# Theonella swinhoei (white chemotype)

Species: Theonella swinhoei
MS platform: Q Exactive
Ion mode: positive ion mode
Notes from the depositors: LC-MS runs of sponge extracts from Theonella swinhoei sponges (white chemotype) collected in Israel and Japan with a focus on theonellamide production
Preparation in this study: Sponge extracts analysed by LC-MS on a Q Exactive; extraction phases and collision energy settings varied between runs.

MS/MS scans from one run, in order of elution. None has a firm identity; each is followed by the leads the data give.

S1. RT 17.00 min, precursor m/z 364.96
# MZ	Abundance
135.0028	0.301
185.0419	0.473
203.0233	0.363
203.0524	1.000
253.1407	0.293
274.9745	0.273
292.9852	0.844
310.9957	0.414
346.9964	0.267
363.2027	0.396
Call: No formula scored well. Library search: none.

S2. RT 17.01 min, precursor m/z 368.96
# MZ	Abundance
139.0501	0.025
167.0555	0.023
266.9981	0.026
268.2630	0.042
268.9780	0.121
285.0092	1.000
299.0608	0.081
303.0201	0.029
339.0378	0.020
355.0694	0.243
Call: Reads as siloxane background ion. Estimated probability 0.95.

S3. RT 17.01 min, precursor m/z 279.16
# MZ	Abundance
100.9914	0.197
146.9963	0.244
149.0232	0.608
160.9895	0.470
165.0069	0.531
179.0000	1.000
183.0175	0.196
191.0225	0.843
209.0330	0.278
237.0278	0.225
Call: Reads as calcium adduct ion (CaC11H26N3ONa+). Estimated probability 0.58.

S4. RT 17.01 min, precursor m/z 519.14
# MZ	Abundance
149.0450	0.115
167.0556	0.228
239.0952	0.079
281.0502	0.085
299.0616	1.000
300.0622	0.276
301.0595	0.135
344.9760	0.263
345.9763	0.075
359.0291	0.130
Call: Reads as siloxane background ion. Estimated probability 0.95.

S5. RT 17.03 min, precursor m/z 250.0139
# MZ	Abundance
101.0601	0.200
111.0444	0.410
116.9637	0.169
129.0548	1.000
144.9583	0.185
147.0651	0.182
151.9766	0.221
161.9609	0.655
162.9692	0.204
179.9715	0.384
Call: Reads as iron adduct ion (FeC8H10N4O2+). Estimated probability 0.82.

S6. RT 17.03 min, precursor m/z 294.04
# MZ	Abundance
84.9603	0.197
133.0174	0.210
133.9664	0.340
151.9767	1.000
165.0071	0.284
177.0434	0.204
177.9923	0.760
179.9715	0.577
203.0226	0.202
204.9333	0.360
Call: Reads as iron adduct ion (FeC10H14N4O3+). This scan alone may not settle the call. Estimated probability 0.70.

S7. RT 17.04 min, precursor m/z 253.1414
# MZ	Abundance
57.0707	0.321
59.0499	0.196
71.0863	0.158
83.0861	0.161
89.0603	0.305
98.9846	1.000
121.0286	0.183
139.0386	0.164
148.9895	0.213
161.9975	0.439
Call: By mass alone: 89.0603 C4H9O2+, 83.0861 C6H11+, 71.0863 C5H11+, 59.0499 C3H7O+, 57.0707 C4H9+. No formula scored well. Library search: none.

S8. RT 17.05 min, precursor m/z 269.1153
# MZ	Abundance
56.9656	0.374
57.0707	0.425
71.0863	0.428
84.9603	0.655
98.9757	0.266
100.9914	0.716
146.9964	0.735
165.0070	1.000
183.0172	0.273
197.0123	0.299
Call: By mass alone: 71.0863 C5H11+, 57.0707 C4H9+. No formula scored well. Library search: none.

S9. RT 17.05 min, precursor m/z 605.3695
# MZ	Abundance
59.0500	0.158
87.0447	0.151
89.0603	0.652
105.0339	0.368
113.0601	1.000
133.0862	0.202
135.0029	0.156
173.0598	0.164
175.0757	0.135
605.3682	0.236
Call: By mass alone: 133.0862 C6H13O3+, 113.0601 C6H9O2+, 89.0603 C4H9O2+, 87.0447 C4H7O2+, 59.0500 C3H7O+. No formula scored well. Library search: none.

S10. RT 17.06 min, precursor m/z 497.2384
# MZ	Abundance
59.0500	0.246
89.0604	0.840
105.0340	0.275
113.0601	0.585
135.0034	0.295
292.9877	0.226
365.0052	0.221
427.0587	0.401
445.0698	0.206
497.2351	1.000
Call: By mass alone: 113.0601 C6H9O2+, 89.0604 C4H9O2+. No formula scored well. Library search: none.

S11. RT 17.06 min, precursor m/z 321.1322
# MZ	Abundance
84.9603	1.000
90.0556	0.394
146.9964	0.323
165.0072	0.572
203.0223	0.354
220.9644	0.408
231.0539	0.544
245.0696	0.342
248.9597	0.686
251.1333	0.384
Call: By mass alone: 90.0556 C3H8NO2+. No formula scored well. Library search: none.

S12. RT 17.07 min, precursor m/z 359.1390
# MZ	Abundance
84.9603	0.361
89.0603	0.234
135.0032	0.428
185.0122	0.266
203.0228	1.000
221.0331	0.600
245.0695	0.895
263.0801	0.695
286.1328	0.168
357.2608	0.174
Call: By mass alone: 89.0603 C4H9O2+. No formula scored well. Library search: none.

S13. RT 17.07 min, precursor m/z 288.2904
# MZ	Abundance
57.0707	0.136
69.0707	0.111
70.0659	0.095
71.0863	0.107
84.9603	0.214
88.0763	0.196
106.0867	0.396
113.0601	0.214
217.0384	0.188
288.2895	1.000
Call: By mass alone: 106.0867 C4H12NO2+, 88.0763 C4H10NO+, 71.0863 C5H11+, 70.0659 C4H8N+, 69.0707 C5H9+. No formula scored well. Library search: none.

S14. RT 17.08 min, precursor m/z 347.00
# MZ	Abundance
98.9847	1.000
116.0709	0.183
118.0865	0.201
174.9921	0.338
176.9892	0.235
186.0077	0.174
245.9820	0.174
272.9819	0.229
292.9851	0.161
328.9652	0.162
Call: By mass alone: 118.0865 C5H12NO2+, 116.0709 C5H10NO2+. No formula scored well. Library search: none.

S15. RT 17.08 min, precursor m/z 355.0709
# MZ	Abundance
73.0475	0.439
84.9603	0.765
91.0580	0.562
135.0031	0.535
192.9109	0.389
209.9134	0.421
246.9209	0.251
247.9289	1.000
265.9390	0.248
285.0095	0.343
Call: Reads as siloxane background ion. This scan alone may not settle the call. Estimated probability 0.88.
